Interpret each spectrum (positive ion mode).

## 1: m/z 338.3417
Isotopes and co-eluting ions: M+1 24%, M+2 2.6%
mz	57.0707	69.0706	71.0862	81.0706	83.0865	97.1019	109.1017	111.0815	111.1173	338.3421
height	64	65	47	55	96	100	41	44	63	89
annotation	C4H9+	C5H9+	C5H11+	C6H9+	C6H11+	C7H13+	C8H13+	C7H11O+	C8H15+	C22H44NO+ precursor
Result: Tentatively the lipid FA 22:1 amide (C22H43NO, [M+H]+). (p = 0.57). Elutes at 1594 s. Collision energy 30.

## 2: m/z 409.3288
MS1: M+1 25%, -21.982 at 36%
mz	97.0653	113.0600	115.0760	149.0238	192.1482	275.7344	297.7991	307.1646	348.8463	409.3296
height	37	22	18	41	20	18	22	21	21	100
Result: The ion is C23H46NaO4+. This ion alone may not settle the call. Elutes at 1598 s. Collision energy 30.

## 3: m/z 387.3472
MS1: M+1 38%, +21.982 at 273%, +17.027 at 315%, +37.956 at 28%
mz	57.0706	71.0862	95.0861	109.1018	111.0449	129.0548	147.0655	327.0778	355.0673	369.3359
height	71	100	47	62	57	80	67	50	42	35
annotation	C4H9+	C5H11+	C7H11+	C8H13+	C6H7O2+	C6H9O3+	C6H11O4+	-	-	-
Result: Ion formula probably C23H47O4+. (p = 0.78). Elutes at 1600 s. Collision energy 30.

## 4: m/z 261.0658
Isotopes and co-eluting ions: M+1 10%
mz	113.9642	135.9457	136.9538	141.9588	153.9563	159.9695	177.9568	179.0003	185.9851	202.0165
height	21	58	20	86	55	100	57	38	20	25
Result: Likely iron adduct ion: FeC9H19NO4+. (p = 0.83). Elutes at 1587 s. Collision energy 30.

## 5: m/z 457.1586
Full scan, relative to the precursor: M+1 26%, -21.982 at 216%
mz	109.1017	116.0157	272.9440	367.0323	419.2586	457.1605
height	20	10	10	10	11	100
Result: Ion formula probably C21H26N2NaO8+. This ion alone may not settle the call. Elutes at 1585 s. Collision energy 30.

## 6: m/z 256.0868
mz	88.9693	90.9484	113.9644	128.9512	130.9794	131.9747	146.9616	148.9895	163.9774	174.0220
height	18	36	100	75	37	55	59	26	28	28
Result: Likely iron adduct ion: FeC10H20N2O2+. (p = 0.95). Elutes at 1589 s. Collision energy 30.

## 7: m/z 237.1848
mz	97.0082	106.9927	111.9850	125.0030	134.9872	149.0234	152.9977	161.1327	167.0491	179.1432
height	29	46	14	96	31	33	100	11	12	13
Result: Ion formula probably C15H25O2+. The call may need more than this one scan. Some main peaks are unassigned, so the spectrum may be mixed. The spectrum may be mixed. Elutes at 1583 s. Collision energy 30.

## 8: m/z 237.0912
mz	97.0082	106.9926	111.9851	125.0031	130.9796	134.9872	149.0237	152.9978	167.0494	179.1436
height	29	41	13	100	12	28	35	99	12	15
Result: No formula scored well. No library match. The spectrum may be mixed. Elutes at 1585 s. Collision energy 30.

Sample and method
Study organism: Reticulitermes speratus
MS platform: Q Exactive
Sample metadata: organism: Reticulitermes speratus; isolate: KF_MT552; tissue: King food
